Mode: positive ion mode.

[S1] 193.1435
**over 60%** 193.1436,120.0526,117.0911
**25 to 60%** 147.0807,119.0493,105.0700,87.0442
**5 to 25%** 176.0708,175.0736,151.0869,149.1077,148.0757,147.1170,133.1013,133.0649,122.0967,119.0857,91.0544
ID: Likely formula C9H20O4 ([M+H]+, ion C9H21O4+). RT = 3.3 min

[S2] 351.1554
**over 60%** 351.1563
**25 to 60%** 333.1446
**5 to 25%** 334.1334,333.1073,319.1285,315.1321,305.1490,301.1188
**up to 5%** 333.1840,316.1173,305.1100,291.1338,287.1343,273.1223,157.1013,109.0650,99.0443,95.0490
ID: Ion formula probably C17H23N2O6+. Confidence 0.85. RT = 3.1 min.
Peak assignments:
  95.0490 C6H7O+
  99.0443 C5H7O2+
  109.0650 C7H9O+
  157.1013 C12H13+ loss of C5H10N2O6
  291.1338 C15H19N2O4+ loss of C2H4O2
  301.1188 C16H17N2O4+ loss of CH6O2
  305.1490 C16H21N2O4+ loss of CH2O2
  316.1173 C17H18NO5+ loss of H2O + NH3
  319.1285 C16H19N2O5+ loss of CH4O
  333.1446 C17H21N2O5+ loss of H2O
  351.1563 C17H23N2O6+ (precursor)

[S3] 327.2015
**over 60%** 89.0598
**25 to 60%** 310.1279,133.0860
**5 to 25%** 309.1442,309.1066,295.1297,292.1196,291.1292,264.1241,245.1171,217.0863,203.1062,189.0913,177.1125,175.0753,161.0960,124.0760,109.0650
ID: Low-mass fragments fit 133.0860 C6H13O3+, 124.0760 C7H10NO+, 109.0650 C7H9O+, 89.0598 C4H9O2+. Possible markers: 133.0860 (polyethylene glycol unit), 89.0598 (polyethylene glycol unit). RT = 3.2 min

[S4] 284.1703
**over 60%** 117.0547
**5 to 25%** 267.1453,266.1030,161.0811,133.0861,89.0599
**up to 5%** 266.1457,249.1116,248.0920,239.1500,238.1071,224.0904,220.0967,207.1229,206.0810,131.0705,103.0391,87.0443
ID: [M+NH4]+ of C11H22O7; best candidate, uncertain: COC(=O)COCCOCCOCCOCCO. Class: Carboxylic acids and derivatives. Confidence 0.68. RT = 3.3 min.
Peak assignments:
  89.0599 C4H9O2+ loss of C7H17NO5
  117.0547 C5H9O3+ loss of C6H17NO4
  133.0861 C6H13O3+ loss of C5H13NO4
Possible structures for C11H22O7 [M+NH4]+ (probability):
  COC(=O)COCCOCCOCCOCCO 68%
  none of these 32%

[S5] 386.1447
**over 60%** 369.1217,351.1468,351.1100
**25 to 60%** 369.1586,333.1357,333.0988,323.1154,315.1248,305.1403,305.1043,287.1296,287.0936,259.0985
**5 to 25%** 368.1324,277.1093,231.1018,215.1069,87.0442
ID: Ion formula probably C17H24NO9+. A better scan would help confirm this. RT = 3.3 min

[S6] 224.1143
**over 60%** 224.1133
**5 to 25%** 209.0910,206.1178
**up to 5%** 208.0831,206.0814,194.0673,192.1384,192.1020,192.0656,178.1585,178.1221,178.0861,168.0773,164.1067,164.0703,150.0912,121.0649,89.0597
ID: Likely formula C9H13N5O2 ([M+H]+, ion C9H14N5O2+). Confidence 0.73. RT = 3.3 min.
Peak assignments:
  168.0773 C7H10N3O2+ loss of C2H4N2
  194.0673 C7H8N5O2+ loss of C2H6
  208.0831 C8H10N5O2+ loss of CH4
  209.0910 C8H11N5O2+•
  224.1133 C9H14N5O2+ (precursor)

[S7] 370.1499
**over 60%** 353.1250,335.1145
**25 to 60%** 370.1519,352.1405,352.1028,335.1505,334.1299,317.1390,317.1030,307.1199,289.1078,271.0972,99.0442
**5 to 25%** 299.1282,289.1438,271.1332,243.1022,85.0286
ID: Composition C17H24NO8+; not identified further. Confidence 0.94. RT = 3.2 min.
Peak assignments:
  85.0286 C4H5O2+
  99.0442 C5H7O2+
  243.1022 C15H15O3+ loss of C2H9NO5
  271.0972 C16H15O4+ loss of CH9NO4
  289.1078 C16H17O5+ loss of CH7NO3
  317.1030 C17H17O6+ loss of 2 H2O + NH3
  352.1405 C17H22NO7+ loss of H2O
  370.1519 C17H24NO8+ (precursor)

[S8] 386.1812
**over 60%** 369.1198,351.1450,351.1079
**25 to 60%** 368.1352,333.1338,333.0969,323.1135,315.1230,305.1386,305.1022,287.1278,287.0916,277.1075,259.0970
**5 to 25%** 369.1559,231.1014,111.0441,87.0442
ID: Likely formula C18H24O8 ([M+NH4]+, ion C18H28NO8+). Confidence 0.98. RT = 3.2 min.
Peak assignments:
  87.0442 C4H7O2+
  111.0441 C6H7O2+
  259.0970 C15H15O4+ loss of C3H13NO4
  277.1075 C15H17O5+ loss of C3H11NO3
  287.0916 C16H15O5+ loss of C2H13NO3
  287.1278 C17H19O4+ loss of CH9NO4
  305.1022 C16H17O6+ loss of C2H11NO2
  305.1386 C17H21O5+ loss of CH7NO3
  315.1230 C18H19O5+ loss of H9NO3
  323.1135 C16H19O7+ loss of C2H9NO
  333.1338 C18H21O6+ loss of 2 H2O + NH3
  351.1450 C18H23O7+ loss of H2O + NH3
  369.1559 C18H25O8+ loss of NH3

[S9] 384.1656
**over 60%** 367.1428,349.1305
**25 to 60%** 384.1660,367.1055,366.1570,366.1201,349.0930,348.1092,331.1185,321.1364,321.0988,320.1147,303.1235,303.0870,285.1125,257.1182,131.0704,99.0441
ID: Likely formula C18H22O8 ([M+NH4]+, ion C18H26NO8+). Confidence 0.96. RT = 3.1 min.
Peak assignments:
  99.0441 C5H7O2+
  131.0704 C6H11O3+
  257.1182 C16H17O3+ loss of C2H9NO5
  285.1125 C17H17O4+ loss of CH9NO4
  303.0870 C16H15O6+ loss of C2H11NO2
  303.1235 C17H19O5+ loss of CH7NO3
  331.1185 C18H19O6+ loss of 2 H2O + NH3
  384.1660 C18H26NO8+ (precursor)

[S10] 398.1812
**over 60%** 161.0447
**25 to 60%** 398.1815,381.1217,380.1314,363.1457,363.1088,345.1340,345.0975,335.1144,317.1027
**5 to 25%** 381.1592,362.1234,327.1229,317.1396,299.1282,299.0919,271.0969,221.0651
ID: Likely formula C19H24O8 ([M+NH4]+, ion C19H28NO8+). A better scan would help confirm this. Confidence 0.92. RT = 3.4 min.
Peak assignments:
  161.0447 C6H9O5+
  221.0651 C8H13O7+ loss of C11H15NO
  271.0969 C16H15O4+ loss of C3H13NO4
  299.0919 C17H15O5+ loss of C2H13NO3
  299.1282 C18H19O4+ loss of CH9NO4
  317.1027 C17H17O6+ loss of C2H11NO2
  317.1396 C18H21O5+ loss of CH7NO3
  327.1229 C19H19O5+ loss of H9NO3
  345.1340 C19H21O6+ loss of 2 H2O + NH3
  398.1815 C19H28NO8+ (precursor)

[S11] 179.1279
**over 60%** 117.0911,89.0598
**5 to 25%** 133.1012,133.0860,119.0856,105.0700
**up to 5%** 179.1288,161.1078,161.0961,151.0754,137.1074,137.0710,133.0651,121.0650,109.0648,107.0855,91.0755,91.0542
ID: Tentatively 2-[2-(2-Ethoxyethoxy)ethoxy]ethanol, CCOCCOCCOCCO or a related isomer (C8H18O4, [M+H]+). Class: Organooxygen compounds. Confidence 0.56. RT = 3.1 min.
Peak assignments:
  89.0598 C4H9O2+ loss of C4H10O2
  117.0911 C6H13O2+ loss of C2H6O2
  133.0860 C6H13O3+ loss of C2H6O
  179.1288 C8H19O4+ (precursor)
Possible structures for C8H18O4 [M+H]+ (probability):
  2-[2-(2-Ethoxyethoxy)ethoxy]ethanol, CCOCCOCCOCCO 28%
  none of these 72%

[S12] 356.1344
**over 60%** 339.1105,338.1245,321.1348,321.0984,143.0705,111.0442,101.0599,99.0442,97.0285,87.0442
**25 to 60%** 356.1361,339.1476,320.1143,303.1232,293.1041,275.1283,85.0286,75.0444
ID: Ion formula probably C16H22NO8+. Confidence 0.75. RT = 3.1 min.
Peak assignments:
  75.0444 C3H7O2+
  85.0286 C4H5O2+
  87.0442 C4H7O2+
  97.0285 C5H5O2+
  99.0442 C5H7O2+
  101.0599 C5H9O2+
  111.0442 C6H7O2+
  143.0705 C7H11O3+
  338.1245 C16H20NO7+ loss of H2O
  356.1361 C16H22NO8+ (precursor)

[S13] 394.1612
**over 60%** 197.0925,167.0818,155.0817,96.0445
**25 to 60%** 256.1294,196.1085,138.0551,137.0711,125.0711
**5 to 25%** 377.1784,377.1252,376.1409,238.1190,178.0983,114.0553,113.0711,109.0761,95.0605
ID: Ion formula probably C18H24N3O7+. Confidence 0.60. RT = 3.3 min.
Peak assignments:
  95.0605 C5H7N2+
  96.0445 C5H6NO+
  109.0761 C6H9N2+
  113.0711 C5H9N2O+
  114.0553 C5H8NO2+
  125.0711 C6H9N2O+
  137.0711 C7H9N2O+
  138.0551 C7H8NO2+
  155.0817 C7H11N2O2+
  167.0818 C8H11N2O2+
  178.0983 C9H12N3O+
  196.1085 C9H14N3O2+ loss of C9H10O5
  197.0925 C9H13N2O3+ loss of C9H11NO4
  238.1190 C11H16N3O3+ loss of C7H8O4
  256.1294 C11H18N3O4+ loss of C7H6O3

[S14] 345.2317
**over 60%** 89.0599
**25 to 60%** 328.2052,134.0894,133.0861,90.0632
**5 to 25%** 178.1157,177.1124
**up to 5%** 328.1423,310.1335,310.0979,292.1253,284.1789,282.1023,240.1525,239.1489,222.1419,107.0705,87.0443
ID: Likely heptaethylene glycol, OCCOCCOCCOCCOCCOCCOCCO (C14H30O8, [M+NH4]+). What was isolated is the M+1 isotope of that ion. Confidence 0.89. RT = 3.3 min

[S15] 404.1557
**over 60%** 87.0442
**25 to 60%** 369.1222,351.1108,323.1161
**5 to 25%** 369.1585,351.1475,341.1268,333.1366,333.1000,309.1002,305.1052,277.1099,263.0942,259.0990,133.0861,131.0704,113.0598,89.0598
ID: Ion formula probably C17H26NO10+. This ion alone may not settle the call. RT = 3.4 min

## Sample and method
Source given for the study: environmental samples
Mass spectrometer: Q Exactive
Study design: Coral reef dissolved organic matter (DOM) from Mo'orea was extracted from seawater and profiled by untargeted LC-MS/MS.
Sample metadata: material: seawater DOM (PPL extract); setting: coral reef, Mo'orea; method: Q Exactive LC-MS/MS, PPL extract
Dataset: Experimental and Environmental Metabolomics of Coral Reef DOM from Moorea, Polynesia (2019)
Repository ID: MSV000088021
